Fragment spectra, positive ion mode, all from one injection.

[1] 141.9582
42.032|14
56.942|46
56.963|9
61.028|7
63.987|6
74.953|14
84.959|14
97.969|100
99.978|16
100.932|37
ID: Likely inorganic or metal-containing ion. It comes off at 8 s.

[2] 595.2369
111.005|5 = C3H4NaO3+
111.042|4 = C4H8NaO2+
157.100|16 = C12H13+
171.117|10 = C13H15+
203.052|100 = C6H12NaO6+
249.087|9 = C15H14NaO2+
447.160|10 = C21H28NaO9+
ID: C27H40NaO13+; most likely C27H40O13 as [M+Na]+. No structure assigned. Class: Prenol lipids. It comes off at 91 s.

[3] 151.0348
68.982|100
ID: Tentative composition C3H7N2O5+. Another ion of the same compound would help confirm this. Much of the strong signal is not assigned to this ion. It comes off at 26 s.

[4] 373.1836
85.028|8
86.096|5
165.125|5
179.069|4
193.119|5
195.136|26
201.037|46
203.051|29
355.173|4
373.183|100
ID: Losses from the precursor: C6H12O6 to 193.119. Small ions: 86.096 C5H12N+, 85.028 C4H5O2+. Formula: undetermined. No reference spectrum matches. It comes off at 50 s.

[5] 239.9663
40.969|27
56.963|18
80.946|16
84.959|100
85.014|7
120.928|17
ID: Likely inorganic or metal-containing ion. A better scan would help confirm this. It comes off at 25 s.

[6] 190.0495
144.044|100 = C9H6NO+
162.054|4 = C9H8NO2+
172.039|50 = C10H6NO2+
190.050|84 = precursor
ID: [M+H]+ of C10H7NO3, probably Kynurenic acid, O=C(O)c1cc(=O)c2ccccc2[nH]1. It comes off at 71 s.
Structure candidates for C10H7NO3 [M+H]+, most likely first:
- Kynurenic acid, O=C(O)c1cc(=O)c2ccccc2[nH]1 (0.78)
- 8-hydroxy-2-quinolinecarboxylic acid, O=C(O)c1ccc2cccc(O)c2n1 (0.04)
- not listed (0.18)

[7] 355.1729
43.018|79 = C2H3O+
43.055|85 = C3H7+
45.033|79 = C2H5O+
57.068|81
67.053|100 = C5H7+
69.032|77 = C4H5O+
95.088|79
105.069|92 = C8H9+
135.030|81
181.139|80
ID: C16H28NaO7+; most likely C16H28O7 as [M+Na]+. No structure assigned. A better scan would help confirm this. It comes off at 83 s.

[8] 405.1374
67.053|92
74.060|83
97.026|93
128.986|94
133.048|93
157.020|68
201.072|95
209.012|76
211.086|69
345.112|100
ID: Small ions: 74.060 C3H8NO+. Formula: undetermined. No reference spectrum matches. It comes off at 40 s.

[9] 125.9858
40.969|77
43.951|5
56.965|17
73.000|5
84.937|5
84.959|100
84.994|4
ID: Likely inorganic or metal-containing ion. It comes off at 4 s.

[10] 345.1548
43.017|16 = C2H3O+
43.054|22 = C3H7+
45.033|26 = C2H5O+
53.038|17 = C4H5+
67.054|27 = C5H7+
81.069|45 = C6H9+
109.100|100 = C8H13+
137.096|66 = C9H13O+
147.062|15
176.142|15
ID: Tentative composition C16H25O8+. It comes off at 82 s.

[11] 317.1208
43.017|87 = C2H3O+
69.034|100 = C4H5O+
79.053|88 = C6H7+
81.033|89 = C5H5O+
82.998|91 = H3O5+
105.000|87
120.045|88
146.103|92
155.061|87
224.098|89
ID: Tentative composition C12H22NaO8+. A better scan would help confirm this. It comes off at 47 s.

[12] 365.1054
168.107|2
173.131|1
185.043|8 = C8H9O5+
190.050|1
193.044|2
203.052|15 = C6H12NaO6+
276.007|2
287.087|1
324.108|2
365.105|100 = precursor
ID: Tentative composition C12H22NaO11+. It comes off at 74 s.

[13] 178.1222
45.033|15 = C2H5O+
100.075|5 = C5H10NO+
118.065|30 = C8H8N+
119.072|8
130.065|5 = C9H8N+
132.081|5 = C9H10N+
134.097|100 = C9H12N+
178.123|58 = precursor
ID: C11H16NO+; most likely C11H15NO as [M+H]+. No structure assigned. It comes off at 32 s.

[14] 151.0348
66.018|77
68.982|27
69.981|5
110.009|100 = CH4NO5+
ID: Tentative composition C3H7N2O5+. Another ion of the same compound would help confirm this. It comes off at 26 s.

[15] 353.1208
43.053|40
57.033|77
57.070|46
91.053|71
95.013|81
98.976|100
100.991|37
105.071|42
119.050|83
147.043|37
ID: Small ions: 105.071 C8H9+, 95.013 C5H3O2+, 57.070 C4H9+, 57.033 C3H5O+, 43.053 C3H7+. Formula: undetermined. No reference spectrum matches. It comes off at 69 s.

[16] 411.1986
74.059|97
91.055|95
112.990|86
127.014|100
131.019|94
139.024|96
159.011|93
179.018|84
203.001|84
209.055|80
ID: Small ions: 91.055 C7H7+, 74.059 C3H8NO+. Often a marker: 91.055 (benzyl or tropylium); isomers are possible. Formula: undetermined. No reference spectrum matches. It comes off at 67 s.

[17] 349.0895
127.039|6 = C6H7O3+
145.100|1 = C11H13+
162.052|1
185.041|15 = C6H10NaO5+
186.027|1
187.036|24 = C9H8NaO3+
228.121|2
305.119|1
317.059|2
349.090|100 = precursor
ID: C15H18NaO8+; most likely C15H18O8 as [M+Na]+. No structure assigned. It comes off at 77 s.
Structure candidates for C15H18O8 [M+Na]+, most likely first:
- O=C(O)C=Cc1ccc(OC2OC(CO)C(O)C(O)C2O)cc1 (0.16)
- O=C(O)C=Cc1ccccc1OC1OC(CO)C(O)C(O)C1O (0.08)
- O=C(C=C(O)c1ccccc1)OC1OC(CO)C(O)C(O)C1O (0.03)
- not listed (0.73)

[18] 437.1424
95.086|5 = C7H11+
241.143|3 = C13H21O4+
293.100|3
317.113|3
355.092|5
375.140|20 = C18H24NaO7+
377.121|6
393.116|2
419.129|3 = C19H24NaO9+
437.141|100 = precursor
ID: Tentative composition C19H26NaO10+. A better scan would help confirm this. It comes off at 87 s.
Structure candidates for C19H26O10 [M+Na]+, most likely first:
- CC(O)(CC(=O)O)CC(=O)OCC1OC(OCc2ccccc2)C(O)C(O)C1O (0.22)
- not listed (0.78)

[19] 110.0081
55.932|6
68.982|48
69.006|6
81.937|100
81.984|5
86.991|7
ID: Likely inorganic or metal-containing ion. It comes off at 23 s.

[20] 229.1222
91.054|8 = C7H7+
131.001|11
141.067|11
155.085|8 = C12H11+
156.091|20
173.133|7 = C13H17+
183.117|100 = C14H15+
211.112|28 = C15H15O+
212.052|10
229.124|44 = precursor
ID: C15H17O2+; most likely C15H16O2 as [M+H]+. No structure assigned. It comes off at 59 s.

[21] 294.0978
65.038|7 = C5H5+
91.054|79 = C7H7+
119.049|100 = C8H7O+
147.043|39 = C9H7O2+
ID: Tentative composition C14H16NO6+. It comes off at 79 s.

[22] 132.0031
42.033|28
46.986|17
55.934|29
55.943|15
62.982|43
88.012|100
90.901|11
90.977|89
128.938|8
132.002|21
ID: Reads as salt cluster ion (C3H4NO2Na2+). A better scan would help confirm this. It comes off at 7 s.

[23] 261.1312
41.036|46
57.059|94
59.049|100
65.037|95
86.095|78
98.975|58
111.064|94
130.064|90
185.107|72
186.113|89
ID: Small ions: 86.095 C5H12N+, 59.049 C3H7O+. Often a marker: 86.095 (leucine or isoleucine immonium); isomers are possible. Formula: undetermined. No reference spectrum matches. It comes off at 42 s.

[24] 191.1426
41.038|33 = C3H5+
43.017|86 = C2H3O+
55.054|48 = C4H7+
67.054|30 = C5H7+
77.038|100 = C6H5+
79.054|18 = C6H7+
90.041|26
91.054|79 = C7H7+
117.054|21
128.060|29
ID: C13H19O+; most likely C13H18O as [M+H]+. No structure assigned. It comes off at 80 s.
Structure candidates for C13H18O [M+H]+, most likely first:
- 4-(6,6-dimethyl-2-bicyclo[3.1.1]hept-2-enyl)but-3-en-2-one, CC(=O)C=CC1=CCC2CC1C2(C)C (0.22)
- 4-(2,6,6-trimethylcyclohex-2-en-1-ylidene)but-3-en-2-one, CC(=O)C=C=C1C(C)=CCCC1(C)C (0.07)
- CC(=O)C=CC1=C(C)CC2C1C2(C)C (0.04)
- not listed (0.67)

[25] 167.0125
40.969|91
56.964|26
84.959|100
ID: Likely inorganic or metal-containing ion. It comes off at 11 s.

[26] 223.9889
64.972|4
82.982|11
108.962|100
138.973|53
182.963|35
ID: Likely inorganic or metal-containing ion. It comes off at 24 s.

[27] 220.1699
45.033|16 = C2H5O+
117.057|9
118.065|100 = C8H8N+
130.065|10
131.072|8
132.081|30 = C9H10N+
144.080|7
146.096|26 = C10H12N+
162.091|11 = C10H12NO+
176.107|8 = C11H14NO+
ID: C14H22NO+; most likely C14H21NO as [M+H]+. No structure assigned. It comes off at 83 s.

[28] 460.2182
73.028|25 = C3H5O2+
109.064|37 = C7H9O+
119.086|26 = C9H11+
133.101|60 = C10H13+
145.100|42 = C11H13+
161.095|100 = C11H13O+
171.079|97 = C12H11O+
173.096|31 = C12H13O+
189.091|42 = C12H13O2+
219.101|28 = C13H15O3+
ID: C21H34NO10+; most likely C21H30O10 as [M+NH4]+. No structure assigned. It comes off at 55 s.

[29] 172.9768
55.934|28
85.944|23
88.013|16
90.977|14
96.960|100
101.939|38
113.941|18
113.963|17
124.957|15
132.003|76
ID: Likely inorganic or metal-containing ion. It comes off at 11 s.

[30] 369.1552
79.054|20 = C6H7+
81.034|21 = C5H5O+
85.028|29 = C4H5O2+
91.054|24 = C7H7+
105.070|100 = C8H9+
117.033|18 = C8H5O+
119.085|22 = C9H11+
133.065|30 = C9H9O+
133.101|26 = C10H13+
143.086|18 = C11H11+
ID: C18H25O8+; most likely C18H24O8 as [M+H]+. No structure assigned. It comes off at 86 s.

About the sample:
Source: Thapsia garganica
Preparation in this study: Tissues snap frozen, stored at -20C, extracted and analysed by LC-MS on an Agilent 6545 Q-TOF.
Project: Thapsia Chemical Defense
